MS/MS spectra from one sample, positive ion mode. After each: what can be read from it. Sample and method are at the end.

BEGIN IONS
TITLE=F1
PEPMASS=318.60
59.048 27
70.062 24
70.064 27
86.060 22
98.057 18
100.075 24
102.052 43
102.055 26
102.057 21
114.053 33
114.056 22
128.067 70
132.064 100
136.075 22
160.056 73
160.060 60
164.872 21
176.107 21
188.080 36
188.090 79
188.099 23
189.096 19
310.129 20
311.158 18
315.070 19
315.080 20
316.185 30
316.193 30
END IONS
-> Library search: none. No confident formula. Small ions: 102.055 C4H8NO2+, 86.060 C4H8NO+. RT = 10.5 min

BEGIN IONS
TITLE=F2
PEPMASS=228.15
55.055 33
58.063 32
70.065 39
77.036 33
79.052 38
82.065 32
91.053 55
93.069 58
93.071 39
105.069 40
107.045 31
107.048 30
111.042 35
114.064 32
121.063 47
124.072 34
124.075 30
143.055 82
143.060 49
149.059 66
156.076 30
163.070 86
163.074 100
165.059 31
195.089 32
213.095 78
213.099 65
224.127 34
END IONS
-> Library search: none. No confident formula. Small ions: 82.065 C5H8N+, 70.065 C4H8N+. Often a marker: 70.065 (proline immonium); isomers are possible. RT = 10.5 min

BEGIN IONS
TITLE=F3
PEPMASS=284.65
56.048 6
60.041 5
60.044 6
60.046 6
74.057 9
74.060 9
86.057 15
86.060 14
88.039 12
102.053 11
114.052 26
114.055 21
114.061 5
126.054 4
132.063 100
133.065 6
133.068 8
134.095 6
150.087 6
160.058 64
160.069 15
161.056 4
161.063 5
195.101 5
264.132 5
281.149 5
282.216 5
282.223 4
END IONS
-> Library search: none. No confident formula. Small ions: 74.060 C3H8NO+. RT = 10.5 min

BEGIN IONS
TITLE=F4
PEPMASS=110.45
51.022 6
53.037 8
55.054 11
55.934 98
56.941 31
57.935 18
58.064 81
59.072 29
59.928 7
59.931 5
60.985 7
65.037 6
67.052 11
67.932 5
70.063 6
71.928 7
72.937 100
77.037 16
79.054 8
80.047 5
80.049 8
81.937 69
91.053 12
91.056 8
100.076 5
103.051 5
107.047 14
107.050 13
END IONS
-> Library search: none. No confident formula. RT = 10.5 min

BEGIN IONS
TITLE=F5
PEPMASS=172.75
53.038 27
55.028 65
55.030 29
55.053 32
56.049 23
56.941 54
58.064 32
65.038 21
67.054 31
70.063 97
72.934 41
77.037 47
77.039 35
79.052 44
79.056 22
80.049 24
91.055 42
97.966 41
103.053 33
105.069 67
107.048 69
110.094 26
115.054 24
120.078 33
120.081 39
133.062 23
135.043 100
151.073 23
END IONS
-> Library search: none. No confident formula. RT = 10.5 min

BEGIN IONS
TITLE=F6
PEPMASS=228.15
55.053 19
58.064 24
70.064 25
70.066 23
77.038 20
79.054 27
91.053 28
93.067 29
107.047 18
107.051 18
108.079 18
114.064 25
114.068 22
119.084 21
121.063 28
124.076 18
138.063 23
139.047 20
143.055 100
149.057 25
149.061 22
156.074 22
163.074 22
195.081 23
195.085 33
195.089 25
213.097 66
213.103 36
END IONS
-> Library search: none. No confident formula. Small ions: 77.038 C6H5+. RT = 10.4 min

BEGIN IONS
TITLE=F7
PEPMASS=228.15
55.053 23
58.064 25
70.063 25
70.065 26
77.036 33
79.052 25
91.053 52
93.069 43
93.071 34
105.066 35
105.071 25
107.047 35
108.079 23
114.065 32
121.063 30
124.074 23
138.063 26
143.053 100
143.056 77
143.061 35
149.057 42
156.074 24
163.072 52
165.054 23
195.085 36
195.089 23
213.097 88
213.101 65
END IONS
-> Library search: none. No confident formula. Small ions: 70.065 C4H8N+. Often a marker: 70.065 (proline immonium); isomers are possible. RT = 10.5 min

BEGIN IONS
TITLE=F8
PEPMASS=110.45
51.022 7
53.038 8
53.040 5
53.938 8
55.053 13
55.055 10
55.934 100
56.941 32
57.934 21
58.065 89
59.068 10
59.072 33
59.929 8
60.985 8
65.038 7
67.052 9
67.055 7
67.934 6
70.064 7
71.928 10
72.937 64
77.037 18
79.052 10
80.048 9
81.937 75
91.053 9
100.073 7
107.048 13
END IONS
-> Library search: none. No confident formula. RT = 10.5 min

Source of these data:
Source given for the study: Water
Method: in-house method, reversed-phase LC-HRMS
Material: drinking water passive sampler extract
Keywords: Network
Accession: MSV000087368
